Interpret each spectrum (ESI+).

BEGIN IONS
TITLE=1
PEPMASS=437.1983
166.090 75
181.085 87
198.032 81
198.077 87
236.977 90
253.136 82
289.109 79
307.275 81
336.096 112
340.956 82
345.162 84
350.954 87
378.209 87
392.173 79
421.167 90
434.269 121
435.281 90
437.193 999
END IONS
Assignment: Best ion formula, uncertain: C24H30NaO6+. Another ion of the same compound would help confirm this. Eluted at 234 s.

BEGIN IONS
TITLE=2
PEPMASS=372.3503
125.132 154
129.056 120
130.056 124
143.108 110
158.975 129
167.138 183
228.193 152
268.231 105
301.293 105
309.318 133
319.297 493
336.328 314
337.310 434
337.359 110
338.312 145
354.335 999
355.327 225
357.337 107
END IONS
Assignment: Best ion formula, uncertain: C22H46NO3+. Eluted at 369 s.
Possible structures for C22H42O3 [M+NH4]+ (probability): 0.07 22-oxo-docosanoate, O=CCCCCCCCCCCCCCCCCCCCCC(=O)O | 0.06 18-[(2R,3S)-3-ethyloxiran-2-yl]octadecanoic acid, CCC1OC1CCCCCCCCCCCCCCCCCC(=O)O | 0.03 12-(3-octyloxiran-2-yl)dodecanoic acid, CCCCCCCCC1OC1CCCCCCCCCCCC(=O)O | 0.84 none of these
Peak assignments: m/z 125.132 C9H17+ | m/z 129.056 C6H9O3+ | m/z 143.108 C8H15O2+ | m/z 228.193 C13H26NO2+ | m/z 309.318 C21H41O+ (CH5NO2 lost) | m/z 319.297 C22H39O+ (2 H2O + NH3 lost) | m/z 336.328 C22H42NO+ (2 H2O lost) | m/z 337.310 C22H41O2+ (H2O + NH3 lost) | m/z 354.335 C22H44NO2+ (H2O lost)

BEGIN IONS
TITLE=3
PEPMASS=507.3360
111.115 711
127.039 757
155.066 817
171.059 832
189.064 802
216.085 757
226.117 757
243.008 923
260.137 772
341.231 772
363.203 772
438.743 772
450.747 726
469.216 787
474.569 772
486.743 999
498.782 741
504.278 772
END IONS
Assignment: Best ion formula, uncertain: C29H47O7+. This scan alone may not settle the call. Eluted at 391 s.

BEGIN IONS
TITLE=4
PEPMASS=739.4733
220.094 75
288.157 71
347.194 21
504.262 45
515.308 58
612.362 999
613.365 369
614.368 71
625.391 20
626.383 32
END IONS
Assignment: Best ion formula, uncertain: C41H63N4O8+. This scan alone may not settle the call. Eluted at 425 s.
Possible structures for C41H62N4O8 [M+H]+ (probability): 0.14 Tiahuramide B, C=CCCCC1OC(=O)C(C(C)CC)N(C)C(=O)C2CCCN2C(=O)C(Cc2ccccc2)OC(=O)C(C(C)C)N(C)C(=O)C(C(C)C)NC(=O)C1C | 0.05 Antanapeptin B, C=CCCCC1OC(=O)C(C(C)CC)N(C)C(=O)C2CCCN2C(=O)C(C(C)C)OC(=O)C(Cc2ccccc2)N(C)C(=O)C(C(C)C)NC(=O)C1C | 0.81 none of these
Peak assignments: m/z 504.262 C27H38NO8+

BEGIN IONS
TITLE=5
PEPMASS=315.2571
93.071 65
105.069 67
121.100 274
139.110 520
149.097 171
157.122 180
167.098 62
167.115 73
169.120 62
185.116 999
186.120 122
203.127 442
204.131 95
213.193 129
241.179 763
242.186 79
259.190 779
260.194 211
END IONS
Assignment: Tentatively Dibutyl sebacate, CCCCOC(=O)CCCCCCCCC(=O)OCCCC (C18H34O4, [M+H]+). Likely class: Fatty Acyls. Eluted at 502 s.
Possible structures for C18H34O4 [M+H]+ (probability): 0.62 Dibutyl sebacate, CCCCOC(=O)CCCCCCCCC(=O)OCCCC | 0.38 none of these
Peak assignments: m/z 93.071 C7H9+ | m/z 105.069 C8H9+ | m/z 121.100 C9H13+ | m/z 139.110 C9H15O+ | m/z 149.097 C10H13O+ | m/z 157.122 C9H17O2+ | m/z 185.116 C10H17O3+ | m/z 203.127 C10H19O4+ | m/z 241.179 C14H25O3+ (C4H10O lost) | m/z 259.190 C14H27O4+ (C4H8 lost)

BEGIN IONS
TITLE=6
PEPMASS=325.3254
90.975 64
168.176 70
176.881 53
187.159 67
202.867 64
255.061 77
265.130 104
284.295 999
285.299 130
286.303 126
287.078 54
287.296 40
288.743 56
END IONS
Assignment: Best ion formula, uncertain: C20H41N2O+. This scan alone may not settle the call. Eluted at 623 s.
Peak assignments: m/z 168.176 C11H22N+ | m/z 284.295 C18H38NO+ (C2H3N lost)

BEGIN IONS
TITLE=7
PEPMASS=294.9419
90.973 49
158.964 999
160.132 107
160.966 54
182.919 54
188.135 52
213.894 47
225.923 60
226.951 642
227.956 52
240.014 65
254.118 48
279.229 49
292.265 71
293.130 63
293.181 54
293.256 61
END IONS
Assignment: Likely inorganic or metal-containing ion. Eluted at 657 s.

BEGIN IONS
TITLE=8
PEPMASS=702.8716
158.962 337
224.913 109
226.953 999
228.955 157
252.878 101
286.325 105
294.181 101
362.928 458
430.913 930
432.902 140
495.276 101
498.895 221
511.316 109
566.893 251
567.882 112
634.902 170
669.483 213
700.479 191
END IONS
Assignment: Probably not a sample metabolite as such: salt cluster ion, C10H6O16F6Na9+. This scan alone may not settle the call. Eluted at 667 s.

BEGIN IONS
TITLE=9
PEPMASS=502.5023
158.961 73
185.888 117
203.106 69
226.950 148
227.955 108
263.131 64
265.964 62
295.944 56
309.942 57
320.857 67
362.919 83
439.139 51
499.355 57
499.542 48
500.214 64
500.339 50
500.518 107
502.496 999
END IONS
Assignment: Best ion formula, uncertain: C32H65NNaO+. Another ion of the same compound would help confirm this. Eluted at 715 s.

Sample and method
Organism: Cyanobacteria
Instrument: maXis
Preparation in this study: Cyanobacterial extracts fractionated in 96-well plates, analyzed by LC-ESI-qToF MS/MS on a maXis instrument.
Method: LC-ESI-qToF MS/MS, maXis
Title: Cyanobacteria
